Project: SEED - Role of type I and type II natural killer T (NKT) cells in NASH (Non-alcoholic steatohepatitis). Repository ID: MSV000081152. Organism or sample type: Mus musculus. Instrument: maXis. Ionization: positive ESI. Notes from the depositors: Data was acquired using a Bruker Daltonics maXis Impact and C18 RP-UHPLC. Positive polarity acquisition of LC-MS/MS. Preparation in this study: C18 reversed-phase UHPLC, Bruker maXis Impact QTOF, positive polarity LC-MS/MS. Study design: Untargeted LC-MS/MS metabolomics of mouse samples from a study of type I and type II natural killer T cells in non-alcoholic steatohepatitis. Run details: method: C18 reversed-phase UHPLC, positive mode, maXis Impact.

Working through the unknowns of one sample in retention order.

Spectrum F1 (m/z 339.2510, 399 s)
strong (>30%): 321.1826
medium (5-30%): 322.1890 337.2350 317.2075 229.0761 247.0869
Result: Ion formula probably C18H36NaO4+.

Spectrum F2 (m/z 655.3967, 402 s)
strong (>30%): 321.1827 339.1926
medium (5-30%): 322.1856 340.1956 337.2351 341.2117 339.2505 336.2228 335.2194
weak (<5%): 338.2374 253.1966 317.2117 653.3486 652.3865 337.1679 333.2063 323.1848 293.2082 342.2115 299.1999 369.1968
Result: Ion formula probably C40H56NaO6+.
Peak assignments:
- 321.1827 C20H26NaO2+
- 335.2194 C18H32NaO4+
- 337.2351 C18H34NaO4+
- 339.1926 C20H28NaO3+
- 339.2505 C18H36NaO4+

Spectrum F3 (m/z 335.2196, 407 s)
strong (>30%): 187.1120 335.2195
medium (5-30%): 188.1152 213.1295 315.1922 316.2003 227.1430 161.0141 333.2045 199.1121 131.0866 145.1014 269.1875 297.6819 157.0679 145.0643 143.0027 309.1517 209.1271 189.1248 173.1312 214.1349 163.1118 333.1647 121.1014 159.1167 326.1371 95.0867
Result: Ion formula probably C18H32NaO4+. The call may need more than this one scan. Much of the strong signal is not assigned to this ion.

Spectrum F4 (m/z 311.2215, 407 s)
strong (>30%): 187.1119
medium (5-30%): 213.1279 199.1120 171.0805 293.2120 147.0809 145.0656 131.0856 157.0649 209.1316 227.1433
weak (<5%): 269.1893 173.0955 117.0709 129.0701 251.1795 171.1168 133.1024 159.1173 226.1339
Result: Ion formula probably C18H31O4+. Another ion of the same compound would help confirm this. Much of the strong signal is not assigned to this ion.

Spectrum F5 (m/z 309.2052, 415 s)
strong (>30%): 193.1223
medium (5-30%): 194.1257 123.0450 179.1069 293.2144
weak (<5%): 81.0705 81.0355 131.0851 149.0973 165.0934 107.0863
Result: Likely formula C18H28O4 ([M+H]+, ion C18H29O4+).
Peak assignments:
- 123.0450 C7H7O2+ (loss of C11H22O2)
- 179.1069 C11H15O2+ (loss of C7H14O2)
- 193.1223 C12H17O2+ (loss of C6H12O2)

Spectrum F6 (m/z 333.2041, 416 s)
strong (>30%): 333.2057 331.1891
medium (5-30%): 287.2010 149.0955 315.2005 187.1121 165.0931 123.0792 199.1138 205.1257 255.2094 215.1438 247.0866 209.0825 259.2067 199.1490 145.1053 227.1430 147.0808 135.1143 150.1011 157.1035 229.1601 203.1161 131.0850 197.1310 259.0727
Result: Ion formula probably C20H29O4+.
